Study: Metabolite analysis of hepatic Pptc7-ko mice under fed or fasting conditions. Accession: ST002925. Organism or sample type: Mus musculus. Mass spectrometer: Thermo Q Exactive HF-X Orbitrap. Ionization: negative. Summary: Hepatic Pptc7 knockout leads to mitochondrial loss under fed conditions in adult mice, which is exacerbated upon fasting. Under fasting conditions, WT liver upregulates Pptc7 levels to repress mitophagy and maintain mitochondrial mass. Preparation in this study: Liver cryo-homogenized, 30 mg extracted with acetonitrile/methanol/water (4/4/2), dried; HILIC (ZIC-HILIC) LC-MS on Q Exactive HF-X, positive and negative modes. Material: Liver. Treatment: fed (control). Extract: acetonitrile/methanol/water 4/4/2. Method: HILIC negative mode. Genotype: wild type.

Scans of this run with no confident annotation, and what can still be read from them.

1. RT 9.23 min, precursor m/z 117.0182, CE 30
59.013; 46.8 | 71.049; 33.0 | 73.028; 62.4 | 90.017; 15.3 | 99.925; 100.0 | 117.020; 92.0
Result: Neutral losses: CO2 to 73.028. The spectrum may be mixed.

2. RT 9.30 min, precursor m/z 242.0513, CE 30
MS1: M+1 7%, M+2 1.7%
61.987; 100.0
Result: Ion formula probably C6H12NO9-. (p = 0.74)

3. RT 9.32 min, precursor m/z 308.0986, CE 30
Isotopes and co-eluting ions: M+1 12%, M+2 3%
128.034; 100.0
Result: Ion formula probably C11H18NO9-. (p = 0.58).
Ranked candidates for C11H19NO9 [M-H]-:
  NC(CCC(=O)OC1OC(CO)C(O)C(O)C1O)C(=O)O 0.14
  NC(CCC(=O)OC(C=O)C(O)C(O)C(O)CO)C(=O)O 0.04
  NC(CCC(=O)O)C(=O)OCC(O)C(O)C(O)C(O)C=O 0.03
  none of these 0.79
Peaks:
  m/z 128.034 C5H6NO3- (loss of C6H12O6)

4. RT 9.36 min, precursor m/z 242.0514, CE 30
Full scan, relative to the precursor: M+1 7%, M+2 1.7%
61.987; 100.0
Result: Ion formula probably C6H12NO9-. (p = 0.74)

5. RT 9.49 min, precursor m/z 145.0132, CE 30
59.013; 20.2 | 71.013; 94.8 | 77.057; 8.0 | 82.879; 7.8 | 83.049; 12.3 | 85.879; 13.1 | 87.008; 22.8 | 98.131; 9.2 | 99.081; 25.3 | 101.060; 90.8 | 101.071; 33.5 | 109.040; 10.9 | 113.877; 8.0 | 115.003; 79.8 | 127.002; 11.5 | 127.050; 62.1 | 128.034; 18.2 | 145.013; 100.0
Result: Ion formula probably C5H5O5-. This scan alone may not settle the call. The spectrum may be mixed.

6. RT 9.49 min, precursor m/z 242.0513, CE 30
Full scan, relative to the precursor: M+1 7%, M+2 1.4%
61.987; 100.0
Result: Ion formula probably C6H12NO9-. This scan alone may not settle the call. (p = 0.72)

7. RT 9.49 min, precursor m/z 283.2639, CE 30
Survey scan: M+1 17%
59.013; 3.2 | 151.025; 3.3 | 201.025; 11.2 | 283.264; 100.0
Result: Composition C18H35O2-; not identified further.

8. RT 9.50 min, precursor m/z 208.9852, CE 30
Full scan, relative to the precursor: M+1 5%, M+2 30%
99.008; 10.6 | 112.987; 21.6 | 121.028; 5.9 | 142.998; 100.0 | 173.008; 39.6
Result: Likely Dehydroascorbic acid, O=C1OC(C(O)CO)C(=O)C1=O (C6H6O6, [M+Cl]-). (p = 0.80).
Ranked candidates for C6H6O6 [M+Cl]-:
  Dehydroascorbic acid, O=C1OC(C(O)CO)C(=O)C1=O 0.80
  none of these 0.20
Peaks:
  m/z 173.008 C6H5O6- (loss of HCl)
  m/z 142.998 C5H3O5- (loss of CH3ClO)
  m/z 112.987 C4HO4- (loss of C2H5ClO2)
  m/z 99.008 C4H3O3- (loss of C2H3ClO3)

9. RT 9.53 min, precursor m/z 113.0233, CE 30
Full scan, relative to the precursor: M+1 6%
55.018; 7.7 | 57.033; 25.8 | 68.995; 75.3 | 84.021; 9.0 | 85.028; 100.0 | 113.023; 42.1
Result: C5H5O3-; most likely C5H6O3 as [M-H]-. No structure assigned. (p = 0.89).
Ranked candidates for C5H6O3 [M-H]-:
  CC1=C(O)C(=O)CO1 0.39
  2-methyloxolane-3,4-dione, CC1OCC(=O)C1=O 0.06
  3-hydroxy-2H-pyran-5-one, O=C1C=C(O)COC1 0.04
  none of these 0.51
Peaks:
  m/z 113.023 C5H5O3- (precursor)
  m/z 85.028 C4H5O2- (loss of CO)
  m/z 57.033 C3H5O- (loss of C2O2)
  m/z 55.018 C3H3O- (loss of C2H2O2)

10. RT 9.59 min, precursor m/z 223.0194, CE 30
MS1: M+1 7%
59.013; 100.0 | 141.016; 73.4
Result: Probably not a sample metabolite as such: salt cluster ion, C6H9O6Na2-. (p = 0.97)

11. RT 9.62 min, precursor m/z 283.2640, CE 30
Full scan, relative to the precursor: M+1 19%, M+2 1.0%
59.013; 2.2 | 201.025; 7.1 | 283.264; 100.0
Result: Composition C18H35O2-; not identified further.

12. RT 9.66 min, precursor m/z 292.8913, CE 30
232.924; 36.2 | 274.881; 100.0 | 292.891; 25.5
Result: Likely inorganic or metal-containing ion. (p = 0.80)

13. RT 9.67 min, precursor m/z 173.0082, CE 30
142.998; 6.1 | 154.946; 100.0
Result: Composition C6H5O6-; not identified further. This scan alone may not settle the call. Much of the strong signal is not assigned to this ion. The spectrum may be mixed.

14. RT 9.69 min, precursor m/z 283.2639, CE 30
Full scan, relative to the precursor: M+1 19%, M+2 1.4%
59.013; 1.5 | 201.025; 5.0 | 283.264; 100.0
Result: Composition C18H35O2-; not identified further.

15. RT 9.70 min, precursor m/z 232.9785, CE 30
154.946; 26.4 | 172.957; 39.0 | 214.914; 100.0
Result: Likely inorganic or metal-containing ion. (p = 0.80) The spectrum may be mixed.

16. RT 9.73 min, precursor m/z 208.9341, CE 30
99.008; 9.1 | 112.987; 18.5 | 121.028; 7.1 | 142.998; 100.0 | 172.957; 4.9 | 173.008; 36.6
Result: No confident match or formula. The spectrum may be mixed.

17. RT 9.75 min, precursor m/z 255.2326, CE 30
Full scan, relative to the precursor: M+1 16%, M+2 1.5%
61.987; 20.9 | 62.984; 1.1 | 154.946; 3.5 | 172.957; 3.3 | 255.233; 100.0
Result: Composition C16H31O2-; not identified further.

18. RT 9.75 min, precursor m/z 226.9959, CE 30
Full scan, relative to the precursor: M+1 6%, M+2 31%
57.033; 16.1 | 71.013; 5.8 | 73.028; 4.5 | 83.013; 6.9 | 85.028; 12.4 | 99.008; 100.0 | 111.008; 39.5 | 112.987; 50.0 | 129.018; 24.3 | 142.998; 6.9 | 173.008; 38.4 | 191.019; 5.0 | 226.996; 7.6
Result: C6H8ClO7-; most likely C6H9ClO7 as [M-H]-. No structure assigned. (p = 0.81).
Ranked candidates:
  O=C1OC(C(O)CO)C2(O)OC12O as [M+Cl]- 0.08
  5-[(1S)-1,2-dihydroxyethyl]-4-hydroperoxyoxolane-2,3-dione, O=C1OC(C(O)CO)C(OO)C1=O as [M+Cl]- 0.07
  5-[(1S)-1,2-dihydroxyethyl]-3,3-dihydroxyoxolane-2,4-dione, O=C1OC(C(O)CO)C(=O)C1(O)O as [M+Cl]- 0.06
  O=C(O)C(O)C(O)C(Cl)C(O)C(=O)O as [M-H]- (in silico) 0.04
  none of these 0.75
Peaks:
  m/z 226.996 C6H8ClO7- (precursor)
  m/z 191.019 C6H7O7- (loss of HCl)
  m/z 173.008 C6H5O6- (loss of H3ClO)
  m/z 142.998 C5H3O5- (loss of CH5ClO2)
  m/z 129.018 C5H5O4- (loss of CH3ClO3)
  m/z 112.987 C4HO4- (loss of C2H7ClO3)
  m/z 111.008 C5H3O3- (loss of CH5ClO4)
  m/z 99.008 C4H3O3- (loss of C2H5ClO4)
  m/z 85.028 C4H5O2- (loss of C2H3ClO5)
  m/z 83.013 C4H3O2- (loss of C2H5ClO5)
  m/z 73.028 C3H5O2- (loss of C3H3ClO5)
  m/z 71.013 C3H3O2- (loss of C3H5ClO5)
  m/z 57.033 C3H5O- (loss of C3H3ClO6)

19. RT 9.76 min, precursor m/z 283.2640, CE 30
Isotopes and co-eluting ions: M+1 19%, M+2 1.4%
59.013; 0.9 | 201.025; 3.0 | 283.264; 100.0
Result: Composition C18H35O2-; not identified further.

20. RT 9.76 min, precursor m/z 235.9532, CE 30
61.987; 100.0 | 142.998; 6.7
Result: Likely inorganic or metal-containing ion. This scan alone may not settle the call. (p = 0.78) The spectrum may be mixed.

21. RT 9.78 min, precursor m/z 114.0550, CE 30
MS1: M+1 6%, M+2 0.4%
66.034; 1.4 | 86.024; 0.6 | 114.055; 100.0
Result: C5H8NO2-; most likely C5H9NO2 as [M-H]-. No structure assigned. This scan alone may not settle the call. (p = 0.75).
Peaks:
  m/z 114.055 C5H8NO2- (precursor)
  m/z 86.024 C3H4NO2- (loss of C2H4)
  m/z 66.034 C4H4N- (loss of CH4O2)

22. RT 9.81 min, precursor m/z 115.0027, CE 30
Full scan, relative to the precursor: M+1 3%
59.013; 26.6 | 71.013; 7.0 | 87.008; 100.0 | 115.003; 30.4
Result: Ion formula probably C4H3O4-. Another ion of the same compound would help confirm this. (p = 0.88).
Peaks:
  m/z 115.003 C4H3O4- (precursor)
  m/z 87.008 C3H3O3- (loss of CO)
  m/z 71.013 C3H3O2- (loss of CO2)
  m/z 59.013 C2H3O2- (loss of C2O2)

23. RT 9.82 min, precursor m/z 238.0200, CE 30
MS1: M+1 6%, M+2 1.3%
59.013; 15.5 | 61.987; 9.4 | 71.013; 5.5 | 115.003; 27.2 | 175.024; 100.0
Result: Ion formula probably C6H8NO9-.

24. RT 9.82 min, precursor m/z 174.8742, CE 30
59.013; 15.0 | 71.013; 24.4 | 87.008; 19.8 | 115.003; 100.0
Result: Not annotated. The spectrum may be mixed.

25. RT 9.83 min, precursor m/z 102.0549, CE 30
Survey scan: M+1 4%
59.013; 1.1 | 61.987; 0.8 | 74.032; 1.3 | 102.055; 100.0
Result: Ion formula probably C4H8NO2-.
